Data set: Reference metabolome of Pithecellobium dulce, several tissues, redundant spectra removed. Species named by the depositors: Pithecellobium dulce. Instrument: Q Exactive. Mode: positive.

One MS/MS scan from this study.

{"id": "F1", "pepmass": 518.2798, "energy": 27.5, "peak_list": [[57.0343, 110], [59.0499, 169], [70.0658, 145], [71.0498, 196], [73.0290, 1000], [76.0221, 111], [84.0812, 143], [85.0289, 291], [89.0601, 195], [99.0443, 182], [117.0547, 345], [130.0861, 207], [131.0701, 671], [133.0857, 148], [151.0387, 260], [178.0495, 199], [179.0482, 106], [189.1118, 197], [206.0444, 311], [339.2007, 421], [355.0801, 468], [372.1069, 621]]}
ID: Fragments with one fitting formula: 131.0701 C6H11O3+, 130.0861 C6H12NO2+, 117.0547 C5H9O3+, 99.0443 C5H7O2+, 89.0601 C4H9O2+, 85.0289 C4H5O2+, 84.0812 C5H10N+, 73.0290 C3H5O2+, 71.0498 C4H7O+, 70.0658 C4H8N+. Possible markers: 89.0601 (polyethylene glycol unit).
